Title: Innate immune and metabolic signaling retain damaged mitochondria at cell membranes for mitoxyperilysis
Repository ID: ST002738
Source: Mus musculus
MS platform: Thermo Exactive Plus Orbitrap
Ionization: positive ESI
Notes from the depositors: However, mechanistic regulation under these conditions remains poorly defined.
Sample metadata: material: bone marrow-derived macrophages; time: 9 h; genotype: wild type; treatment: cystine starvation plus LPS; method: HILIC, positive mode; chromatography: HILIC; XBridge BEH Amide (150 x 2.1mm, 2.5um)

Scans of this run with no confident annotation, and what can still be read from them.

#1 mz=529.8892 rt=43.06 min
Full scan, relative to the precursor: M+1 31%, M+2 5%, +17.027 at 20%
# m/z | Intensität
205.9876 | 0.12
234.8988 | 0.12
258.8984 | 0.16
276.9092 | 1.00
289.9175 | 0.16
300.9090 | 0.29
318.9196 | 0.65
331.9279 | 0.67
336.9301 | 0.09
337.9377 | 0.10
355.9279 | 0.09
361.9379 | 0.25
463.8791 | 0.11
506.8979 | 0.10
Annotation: Reads as inorganic or metal-containing ion.

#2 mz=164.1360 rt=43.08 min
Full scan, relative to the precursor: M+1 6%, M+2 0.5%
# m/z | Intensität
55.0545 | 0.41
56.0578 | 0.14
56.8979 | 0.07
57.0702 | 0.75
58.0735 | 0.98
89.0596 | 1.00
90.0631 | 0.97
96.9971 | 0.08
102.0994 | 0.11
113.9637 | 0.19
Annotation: Unknown.

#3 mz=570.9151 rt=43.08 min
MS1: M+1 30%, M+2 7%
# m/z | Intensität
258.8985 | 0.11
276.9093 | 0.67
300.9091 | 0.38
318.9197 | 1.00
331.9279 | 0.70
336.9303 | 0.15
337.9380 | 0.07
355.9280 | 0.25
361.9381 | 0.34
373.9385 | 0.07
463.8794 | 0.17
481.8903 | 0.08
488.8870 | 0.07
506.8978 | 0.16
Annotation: Reads as inorganic or metal-containing ion.

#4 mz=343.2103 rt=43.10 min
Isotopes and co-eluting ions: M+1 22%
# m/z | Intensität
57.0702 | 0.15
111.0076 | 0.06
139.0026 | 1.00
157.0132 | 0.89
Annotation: Tentatively tributyl (Z)-prop-1-ene-1,2,3-tricarboxylate, CCCCOC(=O)C=C(CC(=O)OCCCC)C(=O)OCCCC or a related isomer (C18H30O6, [M+H]+). Likely class: Carboxylic acids and derivatives.
Peaks:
157.0132 C6H5O5+
111.0076 C5H3O3+
57.0702 C4H9+

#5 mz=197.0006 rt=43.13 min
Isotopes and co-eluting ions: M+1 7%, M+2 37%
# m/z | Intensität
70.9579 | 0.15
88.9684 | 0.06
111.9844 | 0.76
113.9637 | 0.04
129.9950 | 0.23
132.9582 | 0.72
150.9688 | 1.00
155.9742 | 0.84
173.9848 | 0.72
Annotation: Reads as inorganic or metal-containing ion.

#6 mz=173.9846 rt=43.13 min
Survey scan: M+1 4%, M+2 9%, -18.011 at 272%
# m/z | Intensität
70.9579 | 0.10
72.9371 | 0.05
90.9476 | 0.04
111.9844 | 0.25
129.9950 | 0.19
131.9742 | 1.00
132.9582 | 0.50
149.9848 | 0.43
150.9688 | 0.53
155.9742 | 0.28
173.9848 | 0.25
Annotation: Reads as inorganic or metal-containing ion.

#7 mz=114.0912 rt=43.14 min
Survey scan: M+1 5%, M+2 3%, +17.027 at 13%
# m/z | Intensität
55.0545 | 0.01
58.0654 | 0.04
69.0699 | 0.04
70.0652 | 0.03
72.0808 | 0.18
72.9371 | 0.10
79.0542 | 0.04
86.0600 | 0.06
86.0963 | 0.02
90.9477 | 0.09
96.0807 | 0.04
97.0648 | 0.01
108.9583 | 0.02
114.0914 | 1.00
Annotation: Ion C6H12NO+, likely [M+H]+ of C6H11NO; structure open.
Peaks:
114.0914 C6H12NO+ (precursor)
97.0648 C6H9O+ (NH3 lost)
96.0807 C6H10N+ (H2O lost)
86.0963 C5H12N+ (CO lost)
86.0600 C4H8NO+ (C2H4 lost)
79.0542 C6H7+ (H2O + NH3 lost)
72.0808 C4H10N+ (C2H2O lost)
70.0652 C4H8N+ (C2H4O lost)
69.0699 C5H9+ (CH3NO lost)
58.0654 C3H8N+ (C3H4O lost)
55.0545 C4H7+ (C2H5NO lost)
Candidates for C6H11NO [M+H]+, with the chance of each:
Caprolactam, OC1=NCCCCC1: 32%
not listed: 68%

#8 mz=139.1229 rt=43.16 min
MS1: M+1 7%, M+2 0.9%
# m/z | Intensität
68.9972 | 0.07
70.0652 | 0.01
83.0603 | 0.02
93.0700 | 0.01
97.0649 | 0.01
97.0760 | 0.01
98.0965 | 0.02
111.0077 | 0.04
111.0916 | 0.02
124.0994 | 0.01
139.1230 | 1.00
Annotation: Best ion formula, uncertain: C8H15N2+.

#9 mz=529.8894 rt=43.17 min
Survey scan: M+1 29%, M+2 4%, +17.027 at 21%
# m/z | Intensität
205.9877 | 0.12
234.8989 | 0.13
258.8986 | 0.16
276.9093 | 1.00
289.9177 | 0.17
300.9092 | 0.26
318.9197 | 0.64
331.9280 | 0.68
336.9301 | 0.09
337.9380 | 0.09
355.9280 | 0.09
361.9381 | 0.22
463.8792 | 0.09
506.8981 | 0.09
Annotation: Reads as inorganic or metal-containing ion.

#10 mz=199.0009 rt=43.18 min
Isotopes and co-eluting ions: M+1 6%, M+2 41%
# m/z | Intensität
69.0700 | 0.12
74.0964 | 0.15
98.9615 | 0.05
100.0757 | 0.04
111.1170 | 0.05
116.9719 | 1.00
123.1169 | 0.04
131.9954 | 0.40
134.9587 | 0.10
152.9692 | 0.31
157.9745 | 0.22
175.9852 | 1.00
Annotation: Reads as inorganic or metal-containing ion.

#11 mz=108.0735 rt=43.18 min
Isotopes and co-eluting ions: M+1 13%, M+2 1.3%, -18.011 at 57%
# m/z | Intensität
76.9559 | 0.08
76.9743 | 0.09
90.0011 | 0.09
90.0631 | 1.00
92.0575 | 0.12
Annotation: Best ion formula, uncertain: C4H11O3+. The selected precursor is its M+1 isotope peak.

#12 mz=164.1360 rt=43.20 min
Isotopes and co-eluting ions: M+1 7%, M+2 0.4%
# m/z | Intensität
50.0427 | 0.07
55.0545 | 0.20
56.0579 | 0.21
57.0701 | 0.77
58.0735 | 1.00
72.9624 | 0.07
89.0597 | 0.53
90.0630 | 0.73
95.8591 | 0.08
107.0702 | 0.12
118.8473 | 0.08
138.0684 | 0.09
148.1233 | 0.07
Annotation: No annotation.

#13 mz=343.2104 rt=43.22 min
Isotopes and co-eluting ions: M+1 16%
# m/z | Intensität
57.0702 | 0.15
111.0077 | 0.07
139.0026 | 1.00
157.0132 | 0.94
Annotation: Tentatively tributyl (Z)-prop-1-ene-1,2,3-tricarboxylate, CCCCOC(=O)C=C(CC(=O)OCCCC)C(=O)OCCCC or a related isomer (C18H30O6, [M+H]+). Likely class: Carboxylic acids and derivatives.
Peaks:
157.0132 C6H5O5+
111.0077 C5H3O3+
57.0702 C4H9+

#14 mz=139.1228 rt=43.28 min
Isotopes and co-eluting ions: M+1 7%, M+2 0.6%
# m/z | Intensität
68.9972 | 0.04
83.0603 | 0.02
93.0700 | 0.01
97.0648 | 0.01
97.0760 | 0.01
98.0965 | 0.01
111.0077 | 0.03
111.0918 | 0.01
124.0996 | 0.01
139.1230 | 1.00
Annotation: Best ion formula, uncertain: C8H15N2+.
Peaks:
139.1230 C8H15N2+ (precursor)
111.0918 C6H11N2+ (C2H4 lost)
98.0965 C6H12N+ (C2H3N lost)
97.0760 C5H9N2+ (C3H6 lost)
93.0700 C7H9+ (CH6N2 lost)
83.0603 C4H7N2+ (C4H8 lost)

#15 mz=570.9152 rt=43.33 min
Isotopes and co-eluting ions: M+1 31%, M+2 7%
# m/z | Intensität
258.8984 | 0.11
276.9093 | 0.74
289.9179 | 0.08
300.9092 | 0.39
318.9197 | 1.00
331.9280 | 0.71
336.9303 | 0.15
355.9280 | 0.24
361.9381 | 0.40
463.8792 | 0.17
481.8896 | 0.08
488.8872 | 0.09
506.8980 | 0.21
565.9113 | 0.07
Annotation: Reads as inorganic or metal-containing ion.

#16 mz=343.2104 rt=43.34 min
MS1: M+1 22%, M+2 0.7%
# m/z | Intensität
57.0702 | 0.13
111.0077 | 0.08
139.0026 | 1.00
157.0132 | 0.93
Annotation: Tentatively tributyl (Z)-prop-1-ene-1,2,3-tricarboxylate, CCCCOC(=O)C=C(CC(=O)OCCCC)C(=O)OCCCC or a related isomer (C18H30O6, [M+H]+). Likely class: Carboxylic acids and derivatives.
Peaks:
157.0132 C6H5O5+
111.0077 C5H3O3+
57.0702 C4H9+

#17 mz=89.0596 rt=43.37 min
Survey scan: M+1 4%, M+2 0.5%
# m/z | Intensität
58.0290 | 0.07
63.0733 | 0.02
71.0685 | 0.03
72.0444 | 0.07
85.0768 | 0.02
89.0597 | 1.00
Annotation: Best ion formula, uncertain: C4H9O2+.

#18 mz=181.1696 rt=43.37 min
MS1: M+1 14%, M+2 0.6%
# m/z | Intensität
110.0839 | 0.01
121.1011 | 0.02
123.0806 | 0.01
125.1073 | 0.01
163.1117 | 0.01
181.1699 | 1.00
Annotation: Best ion formula, uncertain: C11H21N2+.
Peaks:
181.1699 C11H21N2+ (precursor)
125.1073 C7H13N2+ (C4H8 lost)
121.1011 C9H13+ (C2H8N2 lost)
Candidates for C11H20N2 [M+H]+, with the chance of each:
2,5-dimethyl-6-pentyl-2,3-dihydropyrazine, CCCCCC1=NC(C)CN=C1C: 9%
CC1CC(N)=NC2CCCCCC12: 5%
2,6-dimethyl-5-pentyl-2,3-dihydropyrazine, CCCCCC1=NCC(C)N=C1C: 4%
not listed: 82%

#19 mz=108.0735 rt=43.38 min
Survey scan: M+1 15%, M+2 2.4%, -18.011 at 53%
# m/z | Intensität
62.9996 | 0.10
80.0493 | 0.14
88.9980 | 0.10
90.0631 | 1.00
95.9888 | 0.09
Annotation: Composition C4H11O3+; not identified further. The selected precursor is its M+1 isotope peak.

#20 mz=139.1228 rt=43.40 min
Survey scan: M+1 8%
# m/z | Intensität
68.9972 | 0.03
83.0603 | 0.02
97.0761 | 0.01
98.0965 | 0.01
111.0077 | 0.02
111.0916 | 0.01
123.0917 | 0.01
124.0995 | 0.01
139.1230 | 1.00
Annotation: Best ion formula, uncertain: C8H15N2+.
Peaks:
139.1230 C8H15N2+ (precursor)
123.0917 C7H11N2+ (CH4 lost)
111.0916 C6H11N2+ (C2H4 lost)
98.0965 C6H12N+ (C2H3N lost)
97.0761 C5H9N2+ (C3H6 lost)
83.0603 C4H7N2+ (C4H8 lost)

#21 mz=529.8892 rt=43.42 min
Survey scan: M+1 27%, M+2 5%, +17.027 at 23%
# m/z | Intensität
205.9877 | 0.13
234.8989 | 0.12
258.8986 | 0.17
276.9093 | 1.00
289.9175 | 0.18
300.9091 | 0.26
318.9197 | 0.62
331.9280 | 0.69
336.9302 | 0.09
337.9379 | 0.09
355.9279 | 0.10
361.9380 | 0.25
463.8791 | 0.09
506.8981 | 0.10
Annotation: Reads as inorganic or metal-containing ion.

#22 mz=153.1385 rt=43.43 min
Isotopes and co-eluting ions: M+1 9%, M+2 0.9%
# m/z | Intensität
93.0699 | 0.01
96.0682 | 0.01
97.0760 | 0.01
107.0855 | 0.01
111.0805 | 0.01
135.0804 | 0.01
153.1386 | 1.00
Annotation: Best ion formula, uncertain: C9H17N2+.
Peaks:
153.1386 C9H17N2+ (precursor)
107.0855 C8H11+ (CH6N2 lost)
97.0760 C5H9N2+ (C4H8 lost)
93.0699 C7H9+ (C2H8N2 lost)

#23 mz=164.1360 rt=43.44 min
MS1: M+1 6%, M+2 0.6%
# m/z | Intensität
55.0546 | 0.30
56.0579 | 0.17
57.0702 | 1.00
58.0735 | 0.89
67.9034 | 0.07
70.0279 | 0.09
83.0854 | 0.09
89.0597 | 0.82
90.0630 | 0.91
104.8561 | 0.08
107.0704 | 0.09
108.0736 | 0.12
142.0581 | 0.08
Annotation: Losses from the precursor: C4H8 to 108.0736.

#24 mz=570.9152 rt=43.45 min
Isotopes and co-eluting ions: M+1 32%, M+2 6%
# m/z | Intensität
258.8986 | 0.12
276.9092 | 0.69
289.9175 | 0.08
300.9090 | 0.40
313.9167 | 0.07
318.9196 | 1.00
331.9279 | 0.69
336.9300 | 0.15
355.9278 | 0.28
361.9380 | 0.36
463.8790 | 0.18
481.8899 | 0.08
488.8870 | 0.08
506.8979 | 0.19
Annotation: Reads as inorganic or metal-containing ion.

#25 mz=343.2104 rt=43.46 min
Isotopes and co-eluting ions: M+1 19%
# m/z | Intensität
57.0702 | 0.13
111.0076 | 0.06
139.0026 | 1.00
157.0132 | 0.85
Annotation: Tentatively tributyl (Z)-prop-1-ene-1,2,3-tricarboxylate, CCCCOC(=O)C=C(CC(=O)OCCCC)C(=O)OCCCC or a related isomer (C18H30O6, [M+H]+). Likely class: Carboxylic acids and derivatives.
Peaks:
157.0132 C6H5O5+
111.0076 C5H3O3+
57.0702 C4H9+

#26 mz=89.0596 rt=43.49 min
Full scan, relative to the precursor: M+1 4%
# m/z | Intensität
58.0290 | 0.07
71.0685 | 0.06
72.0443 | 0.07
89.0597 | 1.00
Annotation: Best ion formula, uncertain: C4H9O2+. This ion alone may not settle the call.

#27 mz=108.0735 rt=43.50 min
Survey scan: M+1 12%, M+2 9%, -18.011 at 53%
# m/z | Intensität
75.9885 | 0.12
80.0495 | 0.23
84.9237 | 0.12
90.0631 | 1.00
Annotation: Best ion formula, uncertain: C4H11O3+. The selected precursor is its M+1 isotope peak.

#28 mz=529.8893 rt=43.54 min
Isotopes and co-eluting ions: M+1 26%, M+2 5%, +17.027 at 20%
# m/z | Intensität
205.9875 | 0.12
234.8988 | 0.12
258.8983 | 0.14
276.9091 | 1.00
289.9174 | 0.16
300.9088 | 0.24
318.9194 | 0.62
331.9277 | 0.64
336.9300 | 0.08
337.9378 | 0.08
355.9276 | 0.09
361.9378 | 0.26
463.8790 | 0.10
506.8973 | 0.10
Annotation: Reads as inorganic or metal-containing ion.

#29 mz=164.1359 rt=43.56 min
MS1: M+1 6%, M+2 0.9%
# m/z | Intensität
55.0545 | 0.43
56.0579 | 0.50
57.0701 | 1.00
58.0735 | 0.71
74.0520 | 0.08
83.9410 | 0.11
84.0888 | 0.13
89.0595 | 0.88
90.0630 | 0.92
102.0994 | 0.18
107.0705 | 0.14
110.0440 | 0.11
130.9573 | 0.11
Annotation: Not annotated.
